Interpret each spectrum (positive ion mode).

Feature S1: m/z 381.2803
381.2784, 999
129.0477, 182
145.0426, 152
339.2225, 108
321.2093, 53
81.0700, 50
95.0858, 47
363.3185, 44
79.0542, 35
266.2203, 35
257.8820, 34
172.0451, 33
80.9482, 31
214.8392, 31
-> Fragments with one fitting formula: 95.0858 C7H11+, 81.0700 C6H9+, 79.0542 C6H7+. RT = 7.1 min

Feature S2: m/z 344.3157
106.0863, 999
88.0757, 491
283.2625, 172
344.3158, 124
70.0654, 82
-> [M+H]+ of C20H41NO3; probably N,N-bis(2-hydroxyethyl)hexadecanamide, CCCCCCCCCCCCCCCC(=O)N(CCO)CCO or a near isomer. Likely class: Fatty Acyls. RT = 7.1 min.
Structure candidates for C20H41NO3 [M+H]+, most likely first: N,N-bis(2-hydroxyethyl)hexadecanamide, CCCCCCCCCCCCCCCC(=O)N(CCO)CCO 78% | none of these 22%
Peaks: m/z 70.0654 C4H8N+ | m/z 88.0757 C4H10NO+ | m/z 106.0863 C4H12NO2+ | m/z 283.2625 C18H35O2+ (loss of C2H7NO) | m/z 344.3158 C20H42NO3+ precursor

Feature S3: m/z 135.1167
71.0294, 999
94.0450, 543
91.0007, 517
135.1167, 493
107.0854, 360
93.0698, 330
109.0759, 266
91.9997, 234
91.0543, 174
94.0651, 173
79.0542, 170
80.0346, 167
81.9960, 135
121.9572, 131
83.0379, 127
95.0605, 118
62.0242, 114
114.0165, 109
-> Composition C10H15+; not identified further. Some main peaks are unassigned, so the spectrum may be mixed. RT = 7.1 min

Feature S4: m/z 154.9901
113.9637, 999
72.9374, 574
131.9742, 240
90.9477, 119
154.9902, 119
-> Likely inorganic or metal-containing ion. RT = 7.1 min

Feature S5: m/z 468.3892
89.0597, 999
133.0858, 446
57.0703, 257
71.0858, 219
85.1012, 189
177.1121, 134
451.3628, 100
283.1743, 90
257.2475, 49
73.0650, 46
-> [M+NH4]+ of C24H50O7; a weak lead is Hexaethylene glycol monododecyl ether, CCCCCCCCCCCCOCCOCCOCCOCCOCCOCCO or something close to it. Likely class: Organooxygen compounds. RT = 7.1 min.
Structure candidates for C24H50O7 [M+NH4]+, most likely first: Hexaethylene glycol monododecyl ether, CCCCCCCCCCCCOCCOCCOCCOCCOCCOCCO 57% | none of these 43%
Peaks: m/z 57.0703 C4H9+ | m/z 71.0858 C5H11+ | m/z 73.0650 C4H9O+ | m/z 85.1012 C6H13+ | m/z 257.2475 C16H33O2+ | m/z 283.1743 C12H27O7+ (loss of C12H27N) | m/z 451.3628 C24H51O7+ (loss of NH3)

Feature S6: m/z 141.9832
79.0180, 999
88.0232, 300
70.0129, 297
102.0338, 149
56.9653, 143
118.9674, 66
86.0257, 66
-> Fragments with one fitting formula: 79.0180 C5H3O+. RT = 7.1 min

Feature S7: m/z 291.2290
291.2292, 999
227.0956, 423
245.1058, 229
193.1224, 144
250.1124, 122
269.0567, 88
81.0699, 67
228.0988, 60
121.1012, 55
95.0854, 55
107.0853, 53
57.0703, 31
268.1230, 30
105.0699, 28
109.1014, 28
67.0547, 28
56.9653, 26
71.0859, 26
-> Tentative composition C17H32NaO2+. RT = 7.2 min

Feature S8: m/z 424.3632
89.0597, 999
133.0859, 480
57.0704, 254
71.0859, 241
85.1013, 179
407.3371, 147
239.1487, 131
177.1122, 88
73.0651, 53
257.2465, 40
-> [M+NH4]+ of C22H46O6; a weak lead is Laureth-5, CCCCCCCCCCCCOCCOCCOCCOCCOCCO or something close to it. Likely class: Organooxygen compounds. RT = 7.2 min.
Structure candidates for C22H46O6 [M+NH4]+, most likely first: Laureth-5, CCCCCCCCCCCCOCCOCCOCCOCCOCCO 69% | CCCCCC(C)CCCCCOCCOCCOCCOCCOCCO 7% | CCCCCCCCC(C)CCOCCOCCOCCOCCOCCO 6% | CCCCCCC(C)CCCCOCCOCCOCCOCCOCCO 3% | none of these 15%
Peaks: m/z 57.0704 C4H9+ | m/z 71.0859 C5H11+ | m/z 73.0651 C4H9O+ | m/z 85.1013 C6H13+ | m/z 239.1487 C10H23O6+ (loss of C12H27N) | m/z 407.3371 C22H47O6+ (loss of NH3)

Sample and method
Species: Mus musculus
MS platform: Q Exactive
Run details: method: C18 reverse phase, positive mode, Q Exactive; health: healthy; material: serum; treatment: control (no sleep deprivation); extract: methanol-water (4:1); strain: C57BL/6N
Project: ONR Primary - plasma
MassIVE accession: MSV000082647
